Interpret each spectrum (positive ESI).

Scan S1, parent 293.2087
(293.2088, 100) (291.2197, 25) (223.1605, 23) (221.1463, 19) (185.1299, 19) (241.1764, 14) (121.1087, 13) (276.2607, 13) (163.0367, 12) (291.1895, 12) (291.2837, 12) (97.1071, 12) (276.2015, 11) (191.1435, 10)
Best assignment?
Tentative composition C18H29O3+. This scan alone may not settle the call. Much of the strong signal is not assigned to this ion. RT 6.7 min.

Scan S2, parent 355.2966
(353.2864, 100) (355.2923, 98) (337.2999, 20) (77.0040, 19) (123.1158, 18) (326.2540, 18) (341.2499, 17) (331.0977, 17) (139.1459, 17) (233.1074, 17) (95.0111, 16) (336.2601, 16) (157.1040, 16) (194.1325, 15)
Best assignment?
Candidate ion formulas, none certain: C25H39O+, score 0.10. RT 6.7 min.

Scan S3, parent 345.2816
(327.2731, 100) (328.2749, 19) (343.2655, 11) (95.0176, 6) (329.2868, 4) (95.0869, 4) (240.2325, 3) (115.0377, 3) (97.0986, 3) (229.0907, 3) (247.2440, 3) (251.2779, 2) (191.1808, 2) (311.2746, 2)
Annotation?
Candidate ion formulas, none certain: C20H41O2S+, score 0.10. Neutral losses: H2O to 327.2731. RT 6.7 min.

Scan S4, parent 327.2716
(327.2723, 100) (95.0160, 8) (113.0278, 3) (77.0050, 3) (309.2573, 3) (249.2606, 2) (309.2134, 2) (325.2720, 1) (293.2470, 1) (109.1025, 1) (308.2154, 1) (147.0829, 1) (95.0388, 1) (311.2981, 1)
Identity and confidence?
Fragments with one fitting formula: 109.1025 C8H13+. RT 6.7 min.

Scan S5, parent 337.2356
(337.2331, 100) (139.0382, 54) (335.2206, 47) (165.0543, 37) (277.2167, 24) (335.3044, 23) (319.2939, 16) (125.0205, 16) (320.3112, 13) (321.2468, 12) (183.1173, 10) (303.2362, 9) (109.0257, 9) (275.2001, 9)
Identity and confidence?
Neutral losses: C2H4O2 to 277.2167. RT 6.7 min.

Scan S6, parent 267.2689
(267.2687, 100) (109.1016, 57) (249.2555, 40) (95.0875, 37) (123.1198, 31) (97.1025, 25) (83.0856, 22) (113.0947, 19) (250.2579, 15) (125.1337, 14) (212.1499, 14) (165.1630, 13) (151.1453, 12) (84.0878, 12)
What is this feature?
Composition C18H35O+; not identified further. RT 6.7 min.

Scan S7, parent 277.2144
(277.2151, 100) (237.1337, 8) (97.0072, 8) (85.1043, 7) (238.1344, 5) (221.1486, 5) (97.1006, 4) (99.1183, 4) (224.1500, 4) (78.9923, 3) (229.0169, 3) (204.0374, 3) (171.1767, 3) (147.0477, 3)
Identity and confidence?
Tentative composition C18H29O2+. This scan alone may not settle the call. RT 6.7 min.

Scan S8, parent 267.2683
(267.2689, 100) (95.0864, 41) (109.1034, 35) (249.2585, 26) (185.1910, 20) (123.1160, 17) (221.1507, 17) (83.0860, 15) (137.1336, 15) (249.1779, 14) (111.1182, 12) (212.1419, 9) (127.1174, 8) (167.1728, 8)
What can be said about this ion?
Composition C18H35O+; not identified further. RT 6.8 min.

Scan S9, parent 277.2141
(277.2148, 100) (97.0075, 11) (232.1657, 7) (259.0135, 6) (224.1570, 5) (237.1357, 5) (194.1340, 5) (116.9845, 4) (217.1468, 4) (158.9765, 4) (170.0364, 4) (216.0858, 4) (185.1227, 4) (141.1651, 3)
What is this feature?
Tentative composition C18H29O2+. This scan alone may not settle the call. RT 6.8 min.

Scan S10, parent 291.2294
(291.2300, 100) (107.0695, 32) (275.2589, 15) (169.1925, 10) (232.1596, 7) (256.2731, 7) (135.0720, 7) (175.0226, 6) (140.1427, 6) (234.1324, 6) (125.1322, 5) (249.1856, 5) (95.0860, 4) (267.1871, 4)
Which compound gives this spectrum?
Fragments with one fitting formula: 140.1427 C9H18N+, 125.1322 C9H17+, 107.0695 C4H11O3+. RT 6.8 min.

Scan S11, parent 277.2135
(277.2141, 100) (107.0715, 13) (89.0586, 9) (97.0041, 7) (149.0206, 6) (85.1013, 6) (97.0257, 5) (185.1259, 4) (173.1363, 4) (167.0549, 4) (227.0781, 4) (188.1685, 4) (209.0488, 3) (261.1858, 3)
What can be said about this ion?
Tentative composition C18H29O2+. This scan alone may not settle the call. RT 6.8 min.

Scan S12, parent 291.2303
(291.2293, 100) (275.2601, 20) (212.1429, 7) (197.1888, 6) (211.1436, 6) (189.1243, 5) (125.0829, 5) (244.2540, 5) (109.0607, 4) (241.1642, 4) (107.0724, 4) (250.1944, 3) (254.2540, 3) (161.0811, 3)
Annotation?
Tentative composition C17H32NaO2+. Another ion of the same compound would help confirm this. RT 6.8 min.

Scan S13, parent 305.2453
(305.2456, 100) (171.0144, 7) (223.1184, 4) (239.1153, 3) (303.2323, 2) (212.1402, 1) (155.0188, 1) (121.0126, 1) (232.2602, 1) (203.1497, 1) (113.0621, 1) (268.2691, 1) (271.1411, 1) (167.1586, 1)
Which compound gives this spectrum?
Tentative composition C18H34NaO2+. Another ion of the same compound would help confirm this. RT 6.8 min.

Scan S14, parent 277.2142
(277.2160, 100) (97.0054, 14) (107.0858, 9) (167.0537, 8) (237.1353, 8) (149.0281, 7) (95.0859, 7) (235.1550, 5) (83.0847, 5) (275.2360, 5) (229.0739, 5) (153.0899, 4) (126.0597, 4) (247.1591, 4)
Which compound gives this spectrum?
Tentative composition C18H29O2+. This scan alone may not settle the call. RT 6.8 min.

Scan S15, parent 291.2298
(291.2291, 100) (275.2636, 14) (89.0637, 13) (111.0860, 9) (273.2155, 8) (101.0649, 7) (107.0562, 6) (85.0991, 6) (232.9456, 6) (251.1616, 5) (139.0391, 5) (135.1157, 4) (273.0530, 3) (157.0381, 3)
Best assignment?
Tentative composition C17H32NaO2+. Another ion of the same compound would help confirm this. RT 6.8 min.

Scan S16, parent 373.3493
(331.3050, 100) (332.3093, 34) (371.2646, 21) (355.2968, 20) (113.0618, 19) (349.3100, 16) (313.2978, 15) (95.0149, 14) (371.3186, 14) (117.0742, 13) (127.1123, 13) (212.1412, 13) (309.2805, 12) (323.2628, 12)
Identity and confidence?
Neutral losses: C3H6 to 331.3050. RT 6.8 min.

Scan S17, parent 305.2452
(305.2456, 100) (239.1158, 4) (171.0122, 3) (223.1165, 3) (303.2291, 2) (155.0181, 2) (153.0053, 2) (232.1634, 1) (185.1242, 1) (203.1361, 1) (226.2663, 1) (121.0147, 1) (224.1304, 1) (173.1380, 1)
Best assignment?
Tentative composition C18H34NaO2+. Another ion of the same compound would help confirm this. RT 6.8 min.

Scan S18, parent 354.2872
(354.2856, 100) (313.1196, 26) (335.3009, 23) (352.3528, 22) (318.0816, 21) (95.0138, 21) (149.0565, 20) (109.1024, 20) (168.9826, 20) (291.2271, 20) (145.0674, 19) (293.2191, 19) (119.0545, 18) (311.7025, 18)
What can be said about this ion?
Fragments with one fitting formula: 109.1024 C8H13+. RT 6.8 min.

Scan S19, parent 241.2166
(241.2152, 100) [precursor] (223.2077, 46) [C15H27O+ (H2O lost)] (83.0854, 26) [C6H11+ (C9H18O2 lost)] (205.1972, 19) [C15H25+ (2 H2O lost)] (225.1566, 15) (213.0910, 13) (95.0848, 12) [C7H11+ (C8H18O2 lost)] (222.1949, 11) (123.1145, 9) (97.0672, 8) (147.1170, 7)
What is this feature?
C15H29O2+; most likely C15H28O2 as [M+H]+. No structure assigned. (p = 0.73). RT 6.8 min.
Candidates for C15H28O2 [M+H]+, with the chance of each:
- 4-[2-(4-hydroxycyclohexyl)propan-2-yl]cyclohexan-1-ol, CC(C)(C1CCC(O)CC1)C1CCC(O)CC1 (0.10)
- other (0.90)

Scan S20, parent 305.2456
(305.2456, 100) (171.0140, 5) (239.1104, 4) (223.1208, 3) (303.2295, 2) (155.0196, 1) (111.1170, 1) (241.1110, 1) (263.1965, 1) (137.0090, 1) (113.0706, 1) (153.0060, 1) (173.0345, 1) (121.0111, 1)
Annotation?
Tentative composition C18H34NaO2+. Another ion of the same compound would help confirm this. RT 6.8 min.

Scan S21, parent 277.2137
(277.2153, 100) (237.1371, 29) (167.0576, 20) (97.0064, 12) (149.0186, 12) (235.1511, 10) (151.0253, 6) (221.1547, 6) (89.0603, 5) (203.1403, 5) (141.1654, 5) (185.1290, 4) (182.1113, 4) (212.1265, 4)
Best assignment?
Tentative composition C18H29O2+. This scan alone may not settle the call. RT 6.9 min.

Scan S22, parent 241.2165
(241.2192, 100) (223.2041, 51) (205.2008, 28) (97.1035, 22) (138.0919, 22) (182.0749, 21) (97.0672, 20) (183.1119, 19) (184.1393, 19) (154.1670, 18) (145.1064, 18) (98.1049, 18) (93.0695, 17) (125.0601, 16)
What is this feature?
Composition C15H29O2+; not identified further. RT 6.9 min.

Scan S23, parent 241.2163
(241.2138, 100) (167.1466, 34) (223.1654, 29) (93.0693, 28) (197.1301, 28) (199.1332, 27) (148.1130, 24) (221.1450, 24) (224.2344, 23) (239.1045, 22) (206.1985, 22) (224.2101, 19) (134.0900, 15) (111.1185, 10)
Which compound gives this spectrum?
Tentative composition C15H29O2+. Much of the strong signal is not assigned to this ion. RT 6.9 min.

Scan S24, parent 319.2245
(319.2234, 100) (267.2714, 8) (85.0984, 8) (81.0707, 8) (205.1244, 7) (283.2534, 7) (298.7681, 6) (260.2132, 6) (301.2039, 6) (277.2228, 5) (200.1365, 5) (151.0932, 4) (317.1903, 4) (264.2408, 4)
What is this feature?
Composition C18H32NaO3+; not identified further. Another ion of the same compound would help confirm this. RT 6.9 min.

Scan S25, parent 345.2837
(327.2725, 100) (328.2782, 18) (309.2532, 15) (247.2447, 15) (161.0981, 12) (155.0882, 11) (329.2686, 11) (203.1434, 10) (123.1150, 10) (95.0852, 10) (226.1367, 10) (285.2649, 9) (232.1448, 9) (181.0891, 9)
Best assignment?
Candidate ion formulas, none certain: C20H41O2S+, score 0.18. Neutral losses: H2O to 327.2725. RT 6.9 min.

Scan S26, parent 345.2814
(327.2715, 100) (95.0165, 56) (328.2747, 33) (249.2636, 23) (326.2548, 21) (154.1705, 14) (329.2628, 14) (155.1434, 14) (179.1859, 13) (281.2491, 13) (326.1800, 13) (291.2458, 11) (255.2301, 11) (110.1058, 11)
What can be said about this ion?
Neutral losses: H2O to 327.2715. RT 6.9 min.

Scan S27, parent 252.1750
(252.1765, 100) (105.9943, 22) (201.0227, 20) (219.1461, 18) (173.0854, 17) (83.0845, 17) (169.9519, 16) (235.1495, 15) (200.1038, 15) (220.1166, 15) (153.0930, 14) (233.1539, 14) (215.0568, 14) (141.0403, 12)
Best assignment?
Neutral losses: NH3 to 235.1495. Fragments with one fitting formula: 83.0845 C6H11+. RT 6.9 min.

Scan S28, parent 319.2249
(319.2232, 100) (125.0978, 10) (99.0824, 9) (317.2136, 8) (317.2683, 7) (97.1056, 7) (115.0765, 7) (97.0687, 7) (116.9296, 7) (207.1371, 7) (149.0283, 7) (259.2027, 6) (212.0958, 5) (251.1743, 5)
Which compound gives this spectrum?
Tentative composition C18H32NaO3+. Another ion of the same compound would help confirm this. RT 7.0 min.

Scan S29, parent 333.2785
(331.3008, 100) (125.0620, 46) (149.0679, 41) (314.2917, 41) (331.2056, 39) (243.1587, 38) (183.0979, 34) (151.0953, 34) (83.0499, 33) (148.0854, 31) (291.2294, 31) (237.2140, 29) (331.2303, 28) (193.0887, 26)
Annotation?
Neutral losses: C3H6 to 291.2294. RT 7.0 min.

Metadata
Acquired on: maXis
Run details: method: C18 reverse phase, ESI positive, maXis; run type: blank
Dataset: Shiseido skin samples
